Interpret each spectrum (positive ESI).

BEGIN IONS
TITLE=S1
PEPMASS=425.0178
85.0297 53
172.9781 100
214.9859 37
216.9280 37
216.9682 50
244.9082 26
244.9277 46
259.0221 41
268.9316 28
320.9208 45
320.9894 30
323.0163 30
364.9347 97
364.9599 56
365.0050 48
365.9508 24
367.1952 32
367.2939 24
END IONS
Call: Likely inorganic or metal-containing ion. Estimated probability 0.65. Retention 1.6 min.

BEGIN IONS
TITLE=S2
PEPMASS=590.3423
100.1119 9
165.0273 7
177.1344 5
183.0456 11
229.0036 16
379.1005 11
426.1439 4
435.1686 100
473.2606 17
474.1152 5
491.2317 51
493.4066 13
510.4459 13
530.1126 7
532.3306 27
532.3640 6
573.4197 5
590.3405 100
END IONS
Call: Ion formula probably C27H54NNaO9P+. Another ion of the same compound would help confirm this. Retention 1.8 min.

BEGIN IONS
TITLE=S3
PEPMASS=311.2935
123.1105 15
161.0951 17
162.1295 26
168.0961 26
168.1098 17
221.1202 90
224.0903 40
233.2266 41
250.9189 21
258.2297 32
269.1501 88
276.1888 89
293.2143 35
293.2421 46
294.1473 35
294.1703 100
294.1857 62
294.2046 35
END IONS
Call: Formula: undetermined. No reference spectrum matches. Retention 1.8 min.

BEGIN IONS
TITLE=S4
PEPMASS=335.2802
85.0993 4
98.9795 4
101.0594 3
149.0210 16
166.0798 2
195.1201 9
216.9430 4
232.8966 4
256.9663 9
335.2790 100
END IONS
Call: Ion formula probably C18H39O5+. A better scan would help confirm this. Retention 1.2 min.

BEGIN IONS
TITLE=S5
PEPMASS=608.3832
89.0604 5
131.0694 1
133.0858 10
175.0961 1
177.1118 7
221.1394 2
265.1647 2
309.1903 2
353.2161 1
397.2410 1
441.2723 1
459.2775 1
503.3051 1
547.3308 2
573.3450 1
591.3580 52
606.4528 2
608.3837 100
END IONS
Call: [M+NH4]+ of C26H54O14; best candidate, uncertain: HO-PEG13-OH, OCCOCCOCCOCCOCCOCCOCCOCCOCCOCCOCCOCCOCCO. Likely class: Organooxygen compounds. Estimated probability 0.69. Retention 0.3 min.
Chance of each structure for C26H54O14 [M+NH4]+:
- HO-PEG13-OH, OCCOCCOCCOCCOCCOCCOCCOCCOCCOCCOCCOCCOCCO 0.69
- none of these 0.31
Annotated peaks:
- 89.0604 = C4H9O2+
- 133.0858 = C6H13O3+
- 177.1118 = C8H17O4+
- 221.1394 = C10H21O5+
- 547.3308 = C24H51O13+ (loss of C2H7NO)
- 591.3580 = C26H55O14+ (loss of NH3)
- 608.3837 = C26H58NO14+ precursor

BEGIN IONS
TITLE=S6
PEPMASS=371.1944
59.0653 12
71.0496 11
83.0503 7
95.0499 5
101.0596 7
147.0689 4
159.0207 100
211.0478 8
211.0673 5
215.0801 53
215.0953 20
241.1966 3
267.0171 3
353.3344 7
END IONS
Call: By mass alone: 95.0499 C6H7O+, 71.0496 C4H7O+. Formula: undetermined. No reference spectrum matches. Retention 1.3 min.

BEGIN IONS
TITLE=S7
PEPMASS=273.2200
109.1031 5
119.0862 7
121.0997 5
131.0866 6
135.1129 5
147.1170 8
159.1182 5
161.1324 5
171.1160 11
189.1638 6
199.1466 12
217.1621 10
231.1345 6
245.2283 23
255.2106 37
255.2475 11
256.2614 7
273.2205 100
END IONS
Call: Ion formula probably C19H29O+. Retention 1.8 min.

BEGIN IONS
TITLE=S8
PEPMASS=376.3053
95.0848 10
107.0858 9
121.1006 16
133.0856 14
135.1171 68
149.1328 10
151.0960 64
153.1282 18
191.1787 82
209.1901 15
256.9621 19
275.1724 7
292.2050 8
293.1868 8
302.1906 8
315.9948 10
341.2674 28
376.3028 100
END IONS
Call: Precursor loses H2O + NH3 to 341.2674. Formula candidates: C20H42NO5+ 0.88. The first would be C20H38O5 as [M+NH4]+. Assuming C20H42NO5+: main product ions: 341.2674 C20H37O4+, 191.1787 C14H23+, 153.1282 C10H17O+, 151.0960 C6H15O4+, 149.1328 C11H17+, 135.1171 C10H15+, 121.1006 C9H13+, 107.0858 C8H11+, 95.0848 C7H11+. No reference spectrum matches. Retention 0.9 min.

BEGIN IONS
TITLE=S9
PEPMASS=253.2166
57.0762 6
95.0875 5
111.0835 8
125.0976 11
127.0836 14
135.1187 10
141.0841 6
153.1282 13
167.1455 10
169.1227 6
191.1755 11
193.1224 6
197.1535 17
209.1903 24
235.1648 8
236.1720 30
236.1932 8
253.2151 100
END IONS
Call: Ion formula probably C16H29O2+. Retention 0.8 min.

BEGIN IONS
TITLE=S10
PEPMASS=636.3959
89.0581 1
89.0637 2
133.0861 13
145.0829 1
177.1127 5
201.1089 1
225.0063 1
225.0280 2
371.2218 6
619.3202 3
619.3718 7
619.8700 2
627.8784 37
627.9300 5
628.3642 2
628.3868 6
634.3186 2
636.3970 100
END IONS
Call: Precursor loses NH3 to 619.3718. By mass alone: 133.0861 C6H13O3+. Commonly read as 133.0861 (polyethylene glycol unit), though other structures fit. Formula: undetermined. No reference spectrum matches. Retention 0.3 min.

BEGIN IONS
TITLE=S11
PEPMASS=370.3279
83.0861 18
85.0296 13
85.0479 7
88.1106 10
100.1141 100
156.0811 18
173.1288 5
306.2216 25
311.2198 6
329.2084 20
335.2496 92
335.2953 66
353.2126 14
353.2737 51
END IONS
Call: By mass alone: 156.0811 C11H10N+, 83.0861 C6H11+. Formula: undetermined. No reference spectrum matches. Retention 0.9 min.

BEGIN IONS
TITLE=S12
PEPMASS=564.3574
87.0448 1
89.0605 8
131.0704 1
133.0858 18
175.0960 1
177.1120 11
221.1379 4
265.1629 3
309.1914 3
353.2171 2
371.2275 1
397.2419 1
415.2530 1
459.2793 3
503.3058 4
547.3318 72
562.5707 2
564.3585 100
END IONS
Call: [M+NH4]+ of C24H50O13, probably dodecaethylene glycol, OCCOCCOCCOCCOCCOCCOCCOCCOCCOCCOCCOCCO. Likely class: Organooxygen compounds. Estimated probability 0.80. Retention 0.3 min.
Chance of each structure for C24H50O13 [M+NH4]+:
- dodecaethylene glycol, OCCOCCOCCOCCOCCOCCOCCOCCOCCOCCOCCOCCO 0.80
- none of these 0.20
Annotated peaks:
- 89.0605 = C4H9O2+ (*CCOCCO)
- 133.0858 = C6H13O3+ (*CCOCCOCCO)
- 177.1120 = C8H17O4+ (*CCOCCOCCOCCO)
- 221.1379 = C10H21O5+ (*CCOCCOCCOCCOCCO)
- 503.3058 = C22H47O12+ (*OCCOCCOCCOCCOCCOCCOCCOCCOCCOCCOCCO)
- 547.3318 = C24H51O13+ (loss of NH3)
- 564.3585 = C24H54NO13+ precursor

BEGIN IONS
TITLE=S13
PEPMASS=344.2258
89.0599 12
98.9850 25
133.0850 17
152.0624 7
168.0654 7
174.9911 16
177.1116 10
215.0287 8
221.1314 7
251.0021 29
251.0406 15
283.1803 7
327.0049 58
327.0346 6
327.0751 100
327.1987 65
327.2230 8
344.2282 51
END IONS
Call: Precursor loses NH3 to 327.1987. By mass alone: 89.0599 C4H9O2+. Formula: undetermined. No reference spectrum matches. Retention 0.4 min.

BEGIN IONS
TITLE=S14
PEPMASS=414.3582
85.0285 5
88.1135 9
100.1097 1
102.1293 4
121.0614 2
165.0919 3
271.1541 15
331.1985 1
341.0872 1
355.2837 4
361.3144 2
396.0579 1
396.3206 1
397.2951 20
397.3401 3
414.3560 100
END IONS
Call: Precursor loses C3H9N to 355.2837. By mass alone: 165.0919 C10H13O2+, 85.0285 C4H5O2+. Formula: undetermined. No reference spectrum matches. Retention 1.6 min.

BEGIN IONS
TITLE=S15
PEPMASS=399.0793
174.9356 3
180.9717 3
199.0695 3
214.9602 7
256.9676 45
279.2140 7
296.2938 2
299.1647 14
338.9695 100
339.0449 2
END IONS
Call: Likely inorganic or metal-containing ion. Estimated probability 0.80. Retention 1.5 min.

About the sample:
Species: Homo sapiens
Study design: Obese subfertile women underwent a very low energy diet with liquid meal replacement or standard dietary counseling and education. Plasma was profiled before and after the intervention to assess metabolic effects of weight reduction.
Material: plasma
Dataset: Metabolomics Workbench ST000708 - GNPS - Metabolic effects of weight reduction of very low energy diet vs dietary counseling
